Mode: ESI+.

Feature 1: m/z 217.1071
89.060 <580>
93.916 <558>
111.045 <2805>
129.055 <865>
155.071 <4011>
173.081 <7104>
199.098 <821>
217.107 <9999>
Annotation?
[M+H]+ of C10H16O5; best candidate, uncertain: Lactone G (AA-DEG), O=C1CCCCC(=O)OCCOCCO1. A better scan would help confirm this. Eluted at 340 s.
Possible structures for C10H16O5 [M+H]+ (probability): 53% Lactone G (AA-DEG), O=C1CCCCC(=O)OCCOCCO1; 47% other
Annotated peaks: m/z 89.060 C4H9O2+; m/z 111.045 C6H7O2+; m/z 129.055 C6H9O3+ (C4H8O2 lost); m/z 155.071 C8H11O3+ (C2H6O2 lost); m/z 173.081 C8H13O4+ (C2H4O lost); m/z 217.107 C10H17O5+ precursor

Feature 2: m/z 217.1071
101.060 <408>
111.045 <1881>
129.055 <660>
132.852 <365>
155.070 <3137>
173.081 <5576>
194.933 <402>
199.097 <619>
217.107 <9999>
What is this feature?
Tentative composition C10H17O5+. A better scan would help confirm this. Eluted at 351 s.
Possible structures for C10H16O5 [M+H]+ (probability): 34% Lactone G (AA-DEG), O=C1CCCCC(=O)OCCOCCO1; 66% other
Annotated peaks: m/z 101.060 C5H9O2+; m/z 111.045 C6H7O2+; m/z 129.055 C6H9O3+ (C4H8O2 lost); m/z 155.070 C8H11O3+ (C2H6O2 lost); m/z 173.081 C8H13O4+ (C2H4O lost); m/z 199.097 C10H15O4+ (H2O lost); m/z 217.107 C10H17O5+ precursor

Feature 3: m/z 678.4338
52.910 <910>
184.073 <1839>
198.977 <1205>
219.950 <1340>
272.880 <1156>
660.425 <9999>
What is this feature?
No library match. Formula candidates: C32H66NNaO10P+ 0.37. Eluted at 356 s.

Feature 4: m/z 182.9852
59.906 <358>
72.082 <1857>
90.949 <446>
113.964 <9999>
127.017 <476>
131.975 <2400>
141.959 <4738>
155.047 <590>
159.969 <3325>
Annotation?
Likely inorganic or metal-containing ion. Eluted at 361 s.

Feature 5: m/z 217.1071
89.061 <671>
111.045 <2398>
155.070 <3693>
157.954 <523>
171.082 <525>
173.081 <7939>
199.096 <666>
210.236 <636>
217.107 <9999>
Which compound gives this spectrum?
Tentative composition C10H17O5+. A better scan would help confirm this. Eluted at 371 s.
Possible structures for C10H16O5 [M+H]+ (probability): 39% Lactone G (AA-DEG), O=C1CCCCC(=O)OCCOCCO1; 61% other
Annotated peaks: m/z 89.061 C4H9O2+; m/z 111.045 C6H7O2+; m/z 155.070 C8H11O3+ (C2H6O2 lost); m/z 173.081 C8H13O4+ (C2H4O lost); m/z 199.096 C10H15O4+ (H2O lost); m/z 217.107 C10H17O5+ precursor

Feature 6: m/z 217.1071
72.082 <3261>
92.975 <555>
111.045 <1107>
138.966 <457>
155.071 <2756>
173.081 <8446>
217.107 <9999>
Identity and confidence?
[M+H]+ of C10H16O5; best candidate, uncertain: Lactone G (AA-DEG), O=C1CCCCC(=O)OCCOCCO1. A better scan would help confirm this. Eluted at 382 s.
Possible structures for C10H16O5 [M+H]+ (probability): 51% Lactone G (AA-DEG), O=C1CCCCC(=O)OCCOCCO1; 49% other
Annotated peaks: m/z 111.045 C6H7O2+; m/z 155.071 C8H11O3+ (C2H6O2 lost); m/z 173.081 C8H13O4+ (C2H4O lost); m/z 217.107 C10H17O5+ precursor

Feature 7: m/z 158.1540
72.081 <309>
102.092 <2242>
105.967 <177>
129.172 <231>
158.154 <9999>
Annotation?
Likely formula C9H19NO ([M+H]+, ion C9H20NO+). A better scan would help confirm this. Eluted at 385 s.
Annotated peaks: m/z 72.081 C4H10N+ (C5H10O lost); m/z 102.092 C5H12NO+ (C4H8 lost); m/z 158.154 C9H20NO+ precursor

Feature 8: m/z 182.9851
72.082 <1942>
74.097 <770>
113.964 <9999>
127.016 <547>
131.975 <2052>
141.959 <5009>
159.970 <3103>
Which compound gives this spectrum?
Likely inorganic or metal-containing ion. Eluted at 386 s.

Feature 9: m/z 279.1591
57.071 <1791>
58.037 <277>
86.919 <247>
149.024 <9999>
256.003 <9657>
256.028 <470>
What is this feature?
Likely formula C16H22O4 ([M+H]+, ion C16H23O4+). Eluted at 387 s.
Possible structures for C16H22O4 [M+H]+ (probability): 30% Dibutyl phthalate, CCCCOC(=O)c1ccccc1C(=O)OCCCC; 14% Diisobutyl phthalate, CC(C)COC(=O)c1ccccc1C(=O)OCC(C)C; 3% Octyl hydrogen phthalate, CCCCCCCCOC(=O)c1ccccc1C(=O)O; 53% other
Annotated peaks: m/z 57.071 C4H9+; m/z 149.024 C8H5O3+

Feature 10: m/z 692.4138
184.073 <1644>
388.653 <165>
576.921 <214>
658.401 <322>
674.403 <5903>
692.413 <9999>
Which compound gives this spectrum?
Tentative composition C34H63NO11P+. A better scan would help confirm this. Eluted at 390 s.
Annotated peaks: m/z 674.403 C34H61NO10P+ (H2O lost); m/z 692.413 C34H63NO11P+ precursor

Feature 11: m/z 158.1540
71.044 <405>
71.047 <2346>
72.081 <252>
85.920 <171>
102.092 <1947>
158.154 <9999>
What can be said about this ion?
The ion is C9H20NO+. A better scan would help confirm this. Eluted at 395 s.

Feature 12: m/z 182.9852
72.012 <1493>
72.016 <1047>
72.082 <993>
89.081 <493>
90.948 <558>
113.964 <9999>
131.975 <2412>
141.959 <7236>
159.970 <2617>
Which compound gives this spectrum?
Likely inorganic or metal-containing ion. Eluted at 397 s.

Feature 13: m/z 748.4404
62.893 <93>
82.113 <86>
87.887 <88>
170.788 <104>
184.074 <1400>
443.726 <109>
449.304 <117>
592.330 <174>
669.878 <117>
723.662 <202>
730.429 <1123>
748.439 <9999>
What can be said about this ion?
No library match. Formula candidates: C42H63NNaO9+ 0.45. Neutral losses: H2O to 730.429. Eluted at 400 s.

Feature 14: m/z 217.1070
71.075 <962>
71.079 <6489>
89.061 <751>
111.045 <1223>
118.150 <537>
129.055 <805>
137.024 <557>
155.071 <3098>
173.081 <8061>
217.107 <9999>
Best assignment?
Likely formula C9H14N4O ([M+Na]+, ion C9H14N4NaO+). Eluted at 402 s.

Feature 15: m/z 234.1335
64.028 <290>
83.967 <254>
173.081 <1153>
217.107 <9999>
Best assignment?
Tentative composition C10H20NO5+. A better scan would help confirm this. Eluted at 406 s.
Annotated peaks: m/z 173.081 C8H13O4+ (C2H7NO lost); m/z 217.107 C10H17O5+ (NH3 lost)

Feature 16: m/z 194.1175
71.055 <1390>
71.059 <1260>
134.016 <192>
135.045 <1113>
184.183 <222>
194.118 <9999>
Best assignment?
The ion is C11H16NO2+. A better scan would help confirm this. Eluted at 406 s.

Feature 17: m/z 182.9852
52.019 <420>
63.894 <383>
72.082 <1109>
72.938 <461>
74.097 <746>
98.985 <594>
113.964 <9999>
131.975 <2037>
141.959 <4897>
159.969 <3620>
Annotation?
Likely inorganic or metal-containing ion. Eluted at 411 s.

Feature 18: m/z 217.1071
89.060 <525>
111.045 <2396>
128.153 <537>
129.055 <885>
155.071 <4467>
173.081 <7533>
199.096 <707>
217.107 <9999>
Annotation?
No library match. Formula candidates: C10H17O5+ 0.88. The first would be C10H16O5 as [M+H]+. Under C10H17O5+: fragment formulas: 199.096 C10H15O4+, 173.081 C8H13O4+, 155.071 C8H11O3+, 129.055 C6H9O3+, 111.045 C6H7O2+, 89.060 C4H9O2+. Eluted at 413 s.

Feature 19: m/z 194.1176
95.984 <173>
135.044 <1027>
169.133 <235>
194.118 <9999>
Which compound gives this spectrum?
Tentative composition C11H16NO2+. A better scan would help confirm this. Eluted at 417 s.
Annotated peaks: m/z 135.044 C8H7O2+ (C3H9N lost); m/z 194.118 C11H16NO2+ precursor

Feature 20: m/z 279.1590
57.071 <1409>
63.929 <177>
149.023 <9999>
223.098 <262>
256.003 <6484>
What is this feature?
Likely formula C16H22O4 ([M+H]+, ion C16H23O4+). Likely class: Benzene and substituted derivatives. Eluted at 419 s.
Possible structures for C16H22O4 [M+H]+ (probability): 30% Dibutyl phthalate, CCCCOC(=O)c1ccccc1C(=O)OCCCC; 14% Diisobutyl phthalate, CC(C)COC(=O)c1ccccc1C(=O)OCC(C)C; 3% Octyl hydrogen phthalate, CCCCCCCCOC(=O)c1ccccc1C(=O)O; 53% other
Annotated peaks: m/z 57.071 C4H9+; m/z 149.023 C8H5O3+

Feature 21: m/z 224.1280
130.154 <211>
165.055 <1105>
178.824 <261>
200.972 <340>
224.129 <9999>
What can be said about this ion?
Tentative composition C12H18NO3+. A better scan would help confirm this. Eluted at 421 s.
Annotated peaks: m/z 165.055 C9H9O3+ (C3H9N lost); m/z 224.129 C12H18NO3+ precursor

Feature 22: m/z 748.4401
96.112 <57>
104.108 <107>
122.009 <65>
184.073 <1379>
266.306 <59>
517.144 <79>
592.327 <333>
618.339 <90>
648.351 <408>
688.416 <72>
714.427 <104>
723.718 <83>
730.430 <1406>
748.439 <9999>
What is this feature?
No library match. No confident formula. Neutral losses: H2O to 730.430. Fragments with one fitting formula: 104.108 C5H14NO+. Eluted at 422 s.

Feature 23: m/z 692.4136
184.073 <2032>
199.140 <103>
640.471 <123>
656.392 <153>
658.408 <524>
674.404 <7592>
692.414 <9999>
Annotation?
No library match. Formula candidates: C32H64NNaO11P+ 0.70; C39H59NNaO8+ 0.16; C36H58N3O10+ 0.13. The first would be C32H64NO11P as [M+Na]+. Eluted at 422 s.

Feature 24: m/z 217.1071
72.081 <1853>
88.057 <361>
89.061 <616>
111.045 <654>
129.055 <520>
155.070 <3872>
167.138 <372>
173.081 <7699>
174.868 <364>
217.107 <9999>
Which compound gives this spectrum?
Tentative composition C10H17O5+. A better scan would help confirm this. Eluted at 424 s.
Possible structures for C10H16O5 [M+H]+ (probability): 45% Lactone G (AA-DEG), O=C1CCCCC(=O)OCCOCCO1; 55% other
Annotated peaks: m/z 89.061 C4H9O2+; m/z 111.045 C6H7O2+; m/z 129.055 C6H9O3+ (C4H8O2 lost); m/z 155.070 C8H11O3+ (C2H6O2 lost); m/z 173.081 C8H13O4+ (C2H4O lost); m/z 217.107 C10H17O5+ precursor

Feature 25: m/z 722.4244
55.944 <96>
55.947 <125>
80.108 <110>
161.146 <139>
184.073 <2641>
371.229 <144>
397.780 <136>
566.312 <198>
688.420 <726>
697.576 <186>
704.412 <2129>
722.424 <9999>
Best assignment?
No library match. Formula candidates: C35H65NO12P+ 0.42. Neutral losses: H2O to 704.412. Eluted at 425 s.

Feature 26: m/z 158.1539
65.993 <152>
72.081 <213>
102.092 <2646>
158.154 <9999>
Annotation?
Tentative composition C9H20NO+. A better scan would help confirm this. Eluted at 427 s.
Annotated peaks: m/z 72.081 C4H10N+ (C5H10O lost); m/z 102.092 C5H12NO+ (C4H8 lost); m/z 158.154 C9H20NO+ precursor

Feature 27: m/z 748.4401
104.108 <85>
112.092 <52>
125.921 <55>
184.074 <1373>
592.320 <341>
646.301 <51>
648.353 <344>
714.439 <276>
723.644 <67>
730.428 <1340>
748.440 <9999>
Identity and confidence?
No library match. No confident formula. Neutral losses: H2O to 730.428. Fragments with one fitting formula: 104.108 C5H14NO+. Eluted at 432 s.

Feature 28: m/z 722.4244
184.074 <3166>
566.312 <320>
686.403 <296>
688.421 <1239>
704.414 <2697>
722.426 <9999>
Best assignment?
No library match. Formula candidates: C35H65NO12P+ 0.36. Eluted at 435 s.

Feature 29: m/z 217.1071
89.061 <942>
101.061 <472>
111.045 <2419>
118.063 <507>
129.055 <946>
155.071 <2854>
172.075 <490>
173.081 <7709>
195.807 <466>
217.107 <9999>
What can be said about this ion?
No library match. Formula candidates: C10H17O5+ 0.41. Fragments with one fitting formula: 155.071 C8H11O3+, 129.055 C6H9O3+, 111.045 C6H7O2+, 101.061 C5H9O2+. Eluted at 445 s.

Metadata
MS platform: Q Exactive
Sample metadata: material: lipid standard mix; run type: standard
Project: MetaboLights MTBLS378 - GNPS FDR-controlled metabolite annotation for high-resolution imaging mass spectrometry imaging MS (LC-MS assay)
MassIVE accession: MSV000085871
